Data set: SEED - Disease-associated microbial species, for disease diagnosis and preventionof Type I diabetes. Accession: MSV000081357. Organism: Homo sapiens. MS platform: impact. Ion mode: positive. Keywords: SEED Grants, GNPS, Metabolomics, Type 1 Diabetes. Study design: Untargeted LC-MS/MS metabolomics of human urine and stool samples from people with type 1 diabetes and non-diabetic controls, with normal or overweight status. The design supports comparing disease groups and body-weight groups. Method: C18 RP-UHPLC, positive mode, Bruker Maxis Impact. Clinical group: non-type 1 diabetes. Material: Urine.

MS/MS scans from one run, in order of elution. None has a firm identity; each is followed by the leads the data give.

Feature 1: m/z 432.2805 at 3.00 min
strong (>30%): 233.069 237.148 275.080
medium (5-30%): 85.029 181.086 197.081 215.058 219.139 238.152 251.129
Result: [M+NH4]+ of C18H38O10, probably Nonaethylene glycol, OCCOCCOCCOCCOCCOCCOCCOCCOCCO. This scan alone may not settle the call. Confidence 0.73.
Ranked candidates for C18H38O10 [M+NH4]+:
Nonaethylene glycol, OCCOCCOCCOCCOCCOCCOCCOCCOCCO: 0.73
none of these: 0.27

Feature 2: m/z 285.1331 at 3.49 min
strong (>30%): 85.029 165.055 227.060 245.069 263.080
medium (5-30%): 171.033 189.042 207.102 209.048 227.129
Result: Likely calcium adduct ion: CaC9H24N3O3Na+. Confidence 0.52.

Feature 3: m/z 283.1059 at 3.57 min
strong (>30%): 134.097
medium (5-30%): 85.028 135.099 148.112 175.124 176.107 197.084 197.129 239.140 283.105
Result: Fragments with one fitting formula: 148.112 C10H14N+, 134.097 C9H12N+, 85.028 C4H5O2+. Candidate ion formulas, none certain: C16H15N2O3+ 0.10.

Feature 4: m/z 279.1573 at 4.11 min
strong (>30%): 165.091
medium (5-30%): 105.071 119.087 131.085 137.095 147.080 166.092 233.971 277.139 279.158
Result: Fragments with one fitting formula: 131.085 C10H11+. Candidate ion formulas, none certain: C16H23O4+ 0.17.

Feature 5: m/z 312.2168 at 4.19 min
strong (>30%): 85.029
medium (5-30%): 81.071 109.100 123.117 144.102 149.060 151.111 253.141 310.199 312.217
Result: Ion formula probably C17H30NO4+. This scan alone may not settle the call.

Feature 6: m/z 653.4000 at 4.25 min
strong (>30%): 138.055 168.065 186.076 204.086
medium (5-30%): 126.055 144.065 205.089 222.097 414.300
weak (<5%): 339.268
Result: Fragment formulas: 204.086 C8H14NO5+, 186.076 C8H12NO4+, 168.065 C8H10NO3+, 144.065 C6H10NO3+, 138.055 C7H8NO2+, 126.055 C6H8NO2+. [M+H]+ of C34H56N2O10; a weak lead is CC(=O)NC1C(OC2CCC3(C)C(C2)CC(O)C2C3CCC3(C)C(C(C)CCC(=O)NCC(=O)O)CCC23)OC(CO)C(O)C1O or something close to it. Class: Steroids and steroid derivatives. Confidence 0.50.
Ranked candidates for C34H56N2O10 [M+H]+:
CC(=O)NC1C(OC2CC3CC(O)CCC3(C)C3CCC4(C)C(C(C)CCC(=O)NCC(=O)O)CCC4C23)OC(CO)C(O)C1O: 0.30
CC(=O)NC1C(OC2CCC3(C)C(C2)CC(O)C2C3CCC3(C)C(C(C)CCC(=O)NCC(=O)O)CCC23)OC(CO)C(O)C1O: 0.20
none of these: 0.50

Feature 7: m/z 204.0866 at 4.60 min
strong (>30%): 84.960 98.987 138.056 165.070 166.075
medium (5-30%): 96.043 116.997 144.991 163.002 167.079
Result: Ion formula probably C8H14NO5+. The call may need more than this one scan. Some main peaks are unassigned, so the spectrum may be mixed.

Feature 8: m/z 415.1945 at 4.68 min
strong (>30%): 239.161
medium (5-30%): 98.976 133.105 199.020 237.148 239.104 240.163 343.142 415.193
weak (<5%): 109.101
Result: Losses from the precursor: C6H8O6 to 239.161. Ion formula probably C20H31O9+. Another ion of the same compound would help confirm this. Some main peaks are unassigned, so the spectrum may be mixed.
